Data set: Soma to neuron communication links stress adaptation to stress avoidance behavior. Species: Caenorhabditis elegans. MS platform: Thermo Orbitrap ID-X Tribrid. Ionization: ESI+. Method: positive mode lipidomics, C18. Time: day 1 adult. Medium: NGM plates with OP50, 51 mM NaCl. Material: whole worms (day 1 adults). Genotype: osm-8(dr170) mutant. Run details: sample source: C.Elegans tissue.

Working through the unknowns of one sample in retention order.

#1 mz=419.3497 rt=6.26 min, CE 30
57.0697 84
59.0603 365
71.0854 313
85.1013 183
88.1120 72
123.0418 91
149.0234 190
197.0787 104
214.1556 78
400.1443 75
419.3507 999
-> Fragments with one fitting formula: 88.1120 C5H14N+, 85.1013 C6H13+, 71.0854 C5H11+, 59.0603 C2H7N2+, 57.0697 C4H9+. No confident formula. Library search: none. The spectrum may be mixed.

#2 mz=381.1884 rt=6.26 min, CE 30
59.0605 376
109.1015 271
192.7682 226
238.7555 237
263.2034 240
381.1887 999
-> Tentative composition C18H30NaO7+. Another ion of the same compound would help confirm this. The spectrum may be mixed.

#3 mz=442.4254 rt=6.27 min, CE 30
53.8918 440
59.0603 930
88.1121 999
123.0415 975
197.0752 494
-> Ion formula C27H56NO3+; adduct and structure open. Some main peaks are unassigned, so the spectrum may be mixed. The spectrum may be mixed.

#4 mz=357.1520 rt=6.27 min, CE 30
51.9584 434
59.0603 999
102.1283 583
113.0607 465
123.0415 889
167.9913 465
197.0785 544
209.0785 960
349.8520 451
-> Tentative composition C15H26NaO8+. A better scan would help confirm this. The spectrum may be mixed.

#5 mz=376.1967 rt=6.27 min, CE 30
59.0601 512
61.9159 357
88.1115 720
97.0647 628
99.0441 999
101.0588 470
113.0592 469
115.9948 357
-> Tentative composition C17H30NO8+. The spectrum may be mixed.
Fragment ions: m/z 113.0592 C6H9O2+; m/z 101.0588 C5H9O2+; m/z 99.0441 C5H7O2+; m/z 97.0647 C6H9O+

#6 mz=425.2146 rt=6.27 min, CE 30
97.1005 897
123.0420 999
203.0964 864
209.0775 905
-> Likely formula C20H34O8 ([M+Na]+, ion C20H34NaO8+). Another ion of the same compound would help confirm this.
Fragment ions: m/z 209.0775 C9H14NaO4+; m/z 123.0420 C5H8NaO2+; m/z 97.1005 C7H13+

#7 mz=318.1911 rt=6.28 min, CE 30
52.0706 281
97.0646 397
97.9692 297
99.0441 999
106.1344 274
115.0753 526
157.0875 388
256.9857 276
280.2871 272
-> Ion formula C15H28NO6+; adduct and structure open. A better scan would help confirm this.
Fragment ions: m/z 157.0875 C11H11N+•; m/z 115.0753 C6H11O2+; m/z 99.0441 C5H7O2+; m/z 97.0646 C6H9O+

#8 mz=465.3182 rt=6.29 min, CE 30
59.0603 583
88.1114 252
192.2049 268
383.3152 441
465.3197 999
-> Ion formula C25H46NaO6+; adduct and structure open. Another ion of the same compound would help confirm this.

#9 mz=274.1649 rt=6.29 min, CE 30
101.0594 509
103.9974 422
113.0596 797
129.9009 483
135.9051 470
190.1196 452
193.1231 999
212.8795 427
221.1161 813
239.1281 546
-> Ion formula C13H24NO5+; adduct and structure open.
Fragment ions: m/z 239.1281 C13H19O4+ loss of H2O + NH3; m/z 221.1161 C13H17O3+ loss of 2 H2O + NH3; m/z 113.0596 C6H9O2+ loss of C7H15NO3; m/z 101.0594 C5H9O2+ loss of C8H15NO3

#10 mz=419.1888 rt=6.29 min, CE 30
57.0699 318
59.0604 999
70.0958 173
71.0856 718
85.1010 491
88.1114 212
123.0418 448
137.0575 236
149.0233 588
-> Fragments with one fitting formula: 85.1010 C6H13+, 71.0856 C5H11+, 59.0604 C2H7N2+, 57.0699 C4H9+. No confident formula. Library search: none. The spectrum may be mixed.

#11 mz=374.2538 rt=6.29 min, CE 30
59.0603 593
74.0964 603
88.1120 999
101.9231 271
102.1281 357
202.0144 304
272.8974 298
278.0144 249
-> Tentative composition C19H36NO6+. A better scan would help confirm this. The spectrum may be mixed.
Fragment ions: m/z 102.1281 C6H16N+; m/z 88.1120 C5H14N+; m/z 74.0964 C4H12N+

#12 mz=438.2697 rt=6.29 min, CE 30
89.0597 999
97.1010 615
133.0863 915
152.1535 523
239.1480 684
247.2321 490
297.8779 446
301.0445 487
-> Tentative composition C20H40NO9+. Another ion of the same compound would help confirm this. The spectrum may be mixed.
Fragment ions: m/z 239.1480 C10H23O6+ loss of C10H17NO3; m/z 133.0863 C6H13O3+; m/z 97.1010 C7H13+; m/z 89.0597 C4H9O2+

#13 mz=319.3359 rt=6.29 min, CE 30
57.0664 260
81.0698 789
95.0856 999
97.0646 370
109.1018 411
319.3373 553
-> Tentative composition C23H43+.
Fragment ions: m/z 319.3373 precursor; m/z 109.1018 C8H13+; m/z 95.0856 C7H11+; m/z 81.0698 C6H9+

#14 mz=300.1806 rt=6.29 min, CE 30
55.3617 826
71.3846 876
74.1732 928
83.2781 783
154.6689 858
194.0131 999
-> Tentative composition C15H26NO5+. A better scan would help confirm this. Some main peaks are unassigned, so the spectrum may be mixed.

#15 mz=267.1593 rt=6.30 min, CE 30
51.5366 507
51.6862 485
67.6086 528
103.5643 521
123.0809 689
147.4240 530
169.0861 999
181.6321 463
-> Ion formula C15H23O4+; adduct and structure open. Some main peaks are unassigned, so the spectrum may be mixed. The spectrum may be mixed.

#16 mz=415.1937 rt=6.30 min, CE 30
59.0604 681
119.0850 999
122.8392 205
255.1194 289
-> Tentative composition C18H32NaO9+. Another ion of the same compound would help confirm this.
Fragment ions: m/z 255.1194 C11H20NaO5+ loss of C7H12O4; m/z 119.0850 C9H11+
